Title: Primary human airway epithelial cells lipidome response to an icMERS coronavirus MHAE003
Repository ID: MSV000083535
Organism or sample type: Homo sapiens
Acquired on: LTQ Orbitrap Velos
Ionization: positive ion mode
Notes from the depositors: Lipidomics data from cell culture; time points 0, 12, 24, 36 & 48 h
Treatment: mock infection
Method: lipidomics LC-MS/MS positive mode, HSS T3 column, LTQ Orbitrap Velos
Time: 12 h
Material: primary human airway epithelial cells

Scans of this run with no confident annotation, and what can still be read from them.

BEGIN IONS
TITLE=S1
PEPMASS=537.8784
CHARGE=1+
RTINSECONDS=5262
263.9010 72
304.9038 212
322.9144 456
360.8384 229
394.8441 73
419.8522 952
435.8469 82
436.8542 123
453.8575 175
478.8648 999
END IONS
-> Likely inorganic or metal-containing ion. Estimated probability 0.80.

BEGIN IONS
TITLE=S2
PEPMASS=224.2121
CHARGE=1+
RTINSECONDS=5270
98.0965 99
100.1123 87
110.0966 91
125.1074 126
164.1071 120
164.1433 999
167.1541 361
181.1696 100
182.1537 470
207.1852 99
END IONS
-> Peaks explained: 181.1696 C11H21N2+, 167.1541 C10H19N2+, 164.1433 C11H18N+, 125.1074 C7H13N2+. Likely formula C13H25N3 ([M+H]+, ion C13H26N3+). Estimated probability 0.87.
Chance of each structure for C13H25N3 [M+H]+: CC(C)C1N2CC3(C)CN1CC(C)(C2)C3N, p=0.11; other, p=0.89

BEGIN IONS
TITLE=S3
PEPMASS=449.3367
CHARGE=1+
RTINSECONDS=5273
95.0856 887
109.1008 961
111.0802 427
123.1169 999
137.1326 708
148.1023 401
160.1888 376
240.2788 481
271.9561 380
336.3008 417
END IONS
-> Assigned ions: 137.1326 C10H17+, 123.1169 C9H15+, 109.1008 C8H13+, 95.0856 C7H11+. Ion formula probably C26H45N2O4+.

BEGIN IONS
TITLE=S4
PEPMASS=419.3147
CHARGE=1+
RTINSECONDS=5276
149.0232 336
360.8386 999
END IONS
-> Likely formula C26H42O4 ([M+H]+, ion C26H43O4+). Some main peaks are unassigned, so the spectrum may be mixed.

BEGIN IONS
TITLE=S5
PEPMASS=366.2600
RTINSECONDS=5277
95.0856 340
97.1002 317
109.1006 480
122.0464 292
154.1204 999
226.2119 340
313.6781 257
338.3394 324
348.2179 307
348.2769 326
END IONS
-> By mass alone: 109.1006 C8H13+, 97.1002 C7H13+, 95.0856 C7H11+. No confident formula. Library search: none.

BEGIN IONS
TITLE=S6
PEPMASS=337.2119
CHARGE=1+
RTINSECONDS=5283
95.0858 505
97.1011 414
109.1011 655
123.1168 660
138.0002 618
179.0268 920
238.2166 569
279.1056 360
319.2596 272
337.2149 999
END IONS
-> By mass alone: 123.1168 C9H15+, 109.1011 C8H13+, 95.0858 C7H11+. No confident formula. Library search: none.

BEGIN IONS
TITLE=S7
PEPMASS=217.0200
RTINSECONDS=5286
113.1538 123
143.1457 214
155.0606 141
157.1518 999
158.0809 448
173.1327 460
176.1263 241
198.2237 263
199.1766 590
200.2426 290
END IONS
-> No confident formula. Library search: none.

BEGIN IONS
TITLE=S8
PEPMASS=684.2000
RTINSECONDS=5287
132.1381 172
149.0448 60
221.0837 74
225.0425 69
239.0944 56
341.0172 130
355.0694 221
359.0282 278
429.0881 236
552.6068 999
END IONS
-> Likely siloxane background ion. Estimated probability 0.95.

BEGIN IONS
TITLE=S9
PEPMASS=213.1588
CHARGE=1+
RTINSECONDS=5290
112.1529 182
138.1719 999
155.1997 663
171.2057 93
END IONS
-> Ion formula probably C11H21N2O2+. Some main peaks are unassigned, so the spectrum may be mixed.

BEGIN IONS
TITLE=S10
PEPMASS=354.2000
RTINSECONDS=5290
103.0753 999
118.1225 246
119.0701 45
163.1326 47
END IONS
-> By mass alone: 118.1225 C6H16NO+. Ranked ion formulas (unconfirmed): C17H28N3O5+ (100% of fragment height). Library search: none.

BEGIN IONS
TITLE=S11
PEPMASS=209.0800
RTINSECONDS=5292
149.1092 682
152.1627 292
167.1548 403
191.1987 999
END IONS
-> Ion formula probably C11H13O4+. This scan alone may not settle the call. Some main peaks are unassigned, so the spectrum may be mixed.

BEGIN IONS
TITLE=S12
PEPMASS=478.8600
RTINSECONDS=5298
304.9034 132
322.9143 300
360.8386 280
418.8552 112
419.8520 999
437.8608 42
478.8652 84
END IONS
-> Likely inorganic or metal-containing ion. Estimated probability 0.80.

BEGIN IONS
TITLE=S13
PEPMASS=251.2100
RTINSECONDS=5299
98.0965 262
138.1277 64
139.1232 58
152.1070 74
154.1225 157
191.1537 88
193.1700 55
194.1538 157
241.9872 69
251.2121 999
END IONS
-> Ranked ion formulas (unconfirmed): C15H27N2O+ (87% of fragment height). Top candidate: [M+H]+ of C15H26N2O. Assuming C15H27N2O+: peaks explained: 194.1538 C12H20NO+, 191.1537 C12H19N2+, 154.1225 C9H16NO+, 152.1070 C9H14NO+, 138.1277 C9H16N+, 98.0965 C6H12N+. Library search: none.

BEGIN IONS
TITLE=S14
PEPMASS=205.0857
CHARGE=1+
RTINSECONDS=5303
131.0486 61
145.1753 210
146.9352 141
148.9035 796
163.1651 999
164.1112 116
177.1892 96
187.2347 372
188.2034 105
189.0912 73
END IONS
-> Ion formula probably C12H13O3+. This scan alone may not settle the call. Some main peaks are unassigned, so the spectrum may be mixed.

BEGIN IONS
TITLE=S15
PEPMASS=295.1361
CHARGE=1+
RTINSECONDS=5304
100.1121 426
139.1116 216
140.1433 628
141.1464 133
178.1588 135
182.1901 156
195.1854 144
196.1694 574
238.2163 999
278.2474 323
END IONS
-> By mass alone: 100.1121 C6H14N+. No confident formula. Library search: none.
